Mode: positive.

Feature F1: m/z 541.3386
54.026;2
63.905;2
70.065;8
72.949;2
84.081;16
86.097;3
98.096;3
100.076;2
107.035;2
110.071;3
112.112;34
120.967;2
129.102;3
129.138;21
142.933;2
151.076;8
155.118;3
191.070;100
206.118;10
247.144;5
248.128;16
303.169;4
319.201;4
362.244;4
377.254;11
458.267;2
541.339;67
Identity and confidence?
Fragment formulas: 377.254 C20H33N4O3+, 248.128 C14H18NO3+, 191.070 C11H11O3+, 129.138 C7H17N2+, 112.112 C7H14N+, 84.081 C5H10N+. Ion C30H45N4O5+, likely [M+H]+ of C30H44N4O5; structure open. Estimated probability 0.89. Eluted at 157 s.

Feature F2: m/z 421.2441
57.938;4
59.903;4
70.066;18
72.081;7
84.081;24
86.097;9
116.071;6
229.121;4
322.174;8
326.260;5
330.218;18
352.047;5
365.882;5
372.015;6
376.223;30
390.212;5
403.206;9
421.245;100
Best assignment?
Ranked ion formulas (unconfirmed): C21H33N4O5+ (score 0.10, explains 58%). Mass differences fit CH3NO to 376.223. Small ions: 116.071 C5H10NO2+, 86.097 C5H12N+, 84.081 C5H10N+, 72.081 C4H10N+, 70.066 C4H8N+. Possible markers: 86.097 (leucine or isoleucine immonium), 84.081 (lysine or pipecolate immonium), 70.066 (proline immonium). Eluted at 154 s.

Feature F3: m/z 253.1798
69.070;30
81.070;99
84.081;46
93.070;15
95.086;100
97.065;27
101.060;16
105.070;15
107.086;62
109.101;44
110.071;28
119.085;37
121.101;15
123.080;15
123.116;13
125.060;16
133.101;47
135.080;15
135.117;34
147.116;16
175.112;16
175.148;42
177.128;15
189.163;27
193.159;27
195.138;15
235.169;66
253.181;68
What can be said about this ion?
Mass differences fit H2O to 235.169, C2H4O2 to 193.159, CH2O2 + H2O to 189.163. Small ions: 135.117 C10H15+, 133.101 C10H13+, 119.085 C9H11+, 109.101 C8H13+, 107.086 C8H11+, 95.086 C7H11+, 81.070 C6H9+, 69.070 C5H9+. Eluted at 156 s.

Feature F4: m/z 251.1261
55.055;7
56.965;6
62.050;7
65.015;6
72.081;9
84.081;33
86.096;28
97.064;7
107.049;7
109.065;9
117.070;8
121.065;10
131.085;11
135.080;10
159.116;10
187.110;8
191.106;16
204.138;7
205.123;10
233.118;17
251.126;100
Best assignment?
Mass differences fit C2H4O2 to 191.106, CH2O2 + H2O to 187.110. Small ions: 159.116 C12H15+, 131.085 C10H11+, 121.065 C8H9O+, 109.065 C7H9O+, 86.096 C5H12N+, 84.081 C5H10N+, 72.081 C4H10N+, 55.055 C4H7+. Possible markers: 86.096 (leucine or isoleucine immonium), 84.081 (lysine or pipecolate immonium). Eluted at 158 s.

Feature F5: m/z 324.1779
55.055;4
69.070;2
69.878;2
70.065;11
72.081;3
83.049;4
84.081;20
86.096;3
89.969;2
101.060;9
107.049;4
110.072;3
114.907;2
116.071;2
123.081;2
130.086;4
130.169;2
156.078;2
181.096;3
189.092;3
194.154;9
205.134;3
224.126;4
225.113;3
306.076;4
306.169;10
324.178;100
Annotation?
Ion formula probably C15H27NNaO5+. This scan alone may not settle the call. Estimated probability 0.78. Eluted at 158 s.

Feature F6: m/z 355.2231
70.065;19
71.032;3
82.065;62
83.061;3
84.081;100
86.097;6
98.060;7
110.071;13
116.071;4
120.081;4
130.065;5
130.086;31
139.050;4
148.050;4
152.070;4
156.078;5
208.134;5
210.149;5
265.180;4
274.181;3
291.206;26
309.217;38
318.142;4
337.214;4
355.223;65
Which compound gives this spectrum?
Ion formula probably C18H31N2O5+. This scan alone may not settle the call. Estimated probability 0.71. Eluted at 156 s.

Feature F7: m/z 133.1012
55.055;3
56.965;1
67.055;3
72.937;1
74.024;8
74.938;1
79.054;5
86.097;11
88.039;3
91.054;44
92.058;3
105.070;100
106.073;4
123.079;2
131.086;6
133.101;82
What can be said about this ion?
Mass differences fit C2H4 to 105.070, C3H6 to 91.054. Small ions: 131.086 C10H11+, 105.070 C8H9+, 91.054 C7H7+. Possible markers: 91.054 (benzyl or tropylium). Eluted at 158 s.

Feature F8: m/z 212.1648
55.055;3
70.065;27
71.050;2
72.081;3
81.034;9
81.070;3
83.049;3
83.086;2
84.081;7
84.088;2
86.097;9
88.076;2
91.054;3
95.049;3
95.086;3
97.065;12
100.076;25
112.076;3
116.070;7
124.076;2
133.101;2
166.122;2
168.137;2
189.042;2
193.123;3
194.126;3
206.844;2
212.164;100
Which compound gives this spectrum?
The ion is C12H22NO2+. This scan alone may not settle the call. Estimated probability 0.93. Eluted at 154 s.
Structure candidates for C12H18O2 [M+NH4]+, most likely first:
  2-Octanoylfuran, CCCCCCCC(=O)c1ccco1 (0.10)
  something else (0.90)

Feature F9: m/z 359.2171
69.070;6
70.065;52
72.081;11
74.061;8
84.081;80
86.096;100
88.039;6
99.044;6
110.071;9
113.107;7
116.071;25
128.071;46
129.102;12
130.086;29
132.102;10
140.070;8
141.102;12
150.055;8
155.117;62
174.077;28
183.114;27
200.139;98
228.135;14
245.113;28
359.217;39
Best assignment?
Ion C17H31N2O6+, likely [M+H]+ of C17H30N2O6; structure open. Likely class: Carboxylic acids and derivatives. This scan alone may not settle the call. Estimated probability 0.86. Eluted at 158 s.

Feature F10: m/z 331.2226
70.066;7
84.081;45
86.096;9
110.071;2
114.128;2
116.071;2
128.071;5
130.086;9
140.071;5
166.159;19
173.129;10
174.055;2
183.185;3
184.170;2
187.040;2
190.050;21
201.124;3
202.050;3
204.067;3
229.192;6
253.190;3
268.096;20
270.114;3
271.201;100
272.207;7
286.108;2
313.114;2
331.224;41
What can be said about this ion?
Ion formula probably C16H31N2O5+. Estimated probability 0.69. Eluted at 157 s.

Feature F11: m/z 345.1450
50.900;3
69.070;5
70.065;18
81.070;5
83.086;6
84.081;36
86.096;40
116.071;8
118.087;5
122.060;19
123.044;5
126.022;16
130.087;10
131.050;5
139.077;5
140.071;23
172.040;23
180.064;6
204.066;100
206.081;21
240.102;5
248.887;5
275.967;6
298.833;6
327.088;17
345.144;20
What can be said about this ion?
Ranked ion formulas (unconfirmed): C18H21N2O5+ (score 0.22, explains 86%). Small ions: 140.071 C7H10NO2+, 130.087 C6H12NO2+, 122.060 C7H8NO+, 116.071 C5H10NO2+, 86.096 C5H12N+, 84.081 C5H10N+, 83.086 C6H11+, 70.065 C4H8N+. Possible markers: 86.096 (leucine or isoleucine immonium), 84.081 (lysine or pipecolate immonium), 70.065 (proline immonium). Eluted at 159 s.

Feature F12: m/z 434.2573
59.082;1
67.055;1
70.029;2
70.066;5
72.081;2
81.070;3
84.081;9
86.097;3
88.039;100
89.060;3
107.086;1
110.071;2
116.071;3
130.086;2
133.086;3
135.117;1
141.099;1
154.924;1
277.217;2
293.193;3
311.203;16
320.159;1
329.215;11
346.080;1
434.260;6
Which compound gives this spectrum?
Ranked ion formulas (unconfirmed): C21H40NO6S+ (score 0.69, explains 89%). The first would be C21H39NO6S as [M+H]+. If C21H40NO6S+: peaks explained: 329.215 C18H33O3S+, 311.203 C18H31O2S+, 88.039 C3H6NO2+, 84.081 C5H10N+, 70.066 C4H8N+. Eluted at 157 s.

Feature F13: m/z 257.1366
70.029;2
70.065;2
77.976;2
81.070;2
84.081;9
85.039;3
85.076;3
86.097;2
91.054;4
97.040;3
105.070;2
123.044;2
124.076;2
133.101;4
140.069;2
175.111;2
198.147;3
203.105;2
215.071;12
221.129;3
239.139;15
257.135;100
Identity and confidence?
Ion formula probably C16H18NO2+. The selected precursor is its M+1 isotope peak. Eluted at 155 s.

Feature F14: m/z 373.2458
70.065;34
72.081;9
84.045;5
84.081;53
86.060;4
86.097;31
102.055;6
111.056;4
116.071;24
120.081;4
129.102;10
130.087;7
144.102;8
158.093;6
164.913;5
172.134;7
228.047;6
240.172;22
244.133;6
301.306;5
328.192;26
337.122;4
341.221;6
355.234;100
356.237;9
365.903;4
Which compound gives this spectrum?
Ion formula probably C22H33N2O3+. Estimated probability 0.68. Eluted at 155 s.

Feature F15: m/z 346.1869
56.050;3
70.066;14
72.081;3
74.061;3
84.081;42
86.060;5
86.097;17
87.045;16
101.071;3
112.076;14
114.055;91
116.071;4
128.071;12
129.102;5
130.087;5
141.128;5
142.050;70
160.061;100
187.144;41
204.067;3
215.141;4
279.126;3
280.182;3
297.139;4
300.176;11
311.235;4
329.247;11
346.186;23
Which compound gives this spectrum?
Small ions: 160.061 C6H10NO4+, 142.050 C6H8NO3+, 114.055 C5H8NO2+, 112.076 C6H10NO+, 87.045 C4H7O2+, 86.097 C5H12N+, 84.081 C5H10N+, 70.066 C4H8N+. Possible markers: 86.097 (leucine or isoleucine immonium), 84.081 (lysine or pipecolate immonium). Eluted at 155 s.

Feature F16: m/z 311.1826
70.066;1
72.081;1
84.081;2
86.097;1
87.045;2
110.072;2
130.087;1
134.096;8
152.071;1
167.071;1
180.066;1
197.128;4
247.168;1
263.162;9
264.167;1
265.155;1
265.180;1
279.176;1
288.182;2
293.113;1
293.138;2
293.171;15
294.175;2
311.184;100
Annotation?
Mass differences fit H2O to 293.171. Small ions: 134.096 C9H12N+, 130.087 C6H12NO2+, 87.045 C4H7O2+, 84.081 C5H10N+, 70.066 C4H8N+. Eluted at 155 s.

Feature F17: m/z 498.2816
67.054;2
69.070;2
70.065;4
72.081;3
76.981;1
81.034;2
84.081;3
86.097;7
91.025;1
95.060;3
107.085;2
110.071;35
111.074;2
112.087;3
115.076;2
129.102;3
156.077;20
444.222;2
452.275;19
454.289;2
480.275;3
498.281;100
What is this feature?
Ion formula probably C24H40N3O8+. This scan alone may not settle the call. Estimated probability 0.64. Eluted at 158 s.

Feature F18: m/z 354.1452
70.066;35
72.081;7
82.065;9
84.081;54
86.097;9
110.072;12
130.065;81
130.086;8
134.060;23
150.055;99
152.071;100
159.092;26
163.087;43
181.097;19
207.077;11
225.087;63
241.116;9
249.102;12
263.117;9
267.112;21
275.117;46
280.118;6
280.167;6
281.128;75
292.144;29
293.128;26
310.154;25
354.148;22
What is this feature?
Assigned ions: 281.128 C17H17N2O2+, 152.071 C8H10NO2+, 150.055 C8H8NO2+, 130.065 C9H8N+. [M+H]+ of C19H19N3O4; best candidate, uncertain: Cc1ncc(CO)c(C2NC(C(=O)O)Cc3c2[nH]c2ccccc32)c1O. Estimated probability 0.52. Eluted at 153 s.
Structure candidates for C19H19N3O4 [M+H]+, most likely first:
  Cc1ncc(CO)c(C2NC(C(=O)O)Cc3c2[nH]c2ccccc32)c1O (0.52)
  something else (0.48)

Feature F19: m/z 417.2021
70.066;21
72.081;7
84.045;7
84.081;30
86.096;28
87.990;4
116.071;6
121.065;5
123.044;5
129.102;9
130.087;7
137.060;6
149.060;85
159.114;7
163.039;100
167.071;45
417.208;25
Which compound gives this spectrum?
Ranked ion formulas (unconfirmed): C22H29N2O6+ (score 0.46, explains 92%). Small ions: 129.102 C6H13N2O+, 121.065 C8H9O+, 116.071 C5H10NO2+, 86.096 C5H12N+, 84.081 C5H10N+, 84.045 C4H6NO+, 72.081 C4H10N+, 70.066 C4H8N+. Possible markers: 86.096 (leucine or isoleucine immonium), 84.081 (lysine or pipecolate immonium), 70.066 (proline immonium). Eluted at 154 s.

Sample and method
Sample origin: Mus musculus
MS platform: Q Exactive
Preparation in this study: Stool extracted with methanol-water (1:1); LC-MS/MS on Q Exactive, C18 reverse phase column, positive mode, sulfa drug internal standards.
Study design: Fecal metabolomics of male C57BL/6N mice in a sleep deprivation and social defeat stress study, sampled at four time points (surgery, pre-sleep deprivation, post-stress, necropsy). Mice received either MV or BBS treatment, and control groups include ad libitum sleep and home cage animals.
Sample metadata: treatment: BBS (control); material: stool; extract: methanol-water (1:1); latitude and longitude as deposited: 42.06 N, 87.67 W; strain: C57BL/6N; sleep: ad libitum; method: C18 reverse phase, positive mode, Q Exactive; time: necropsy
Title: ONR Primary - Stool
Accession: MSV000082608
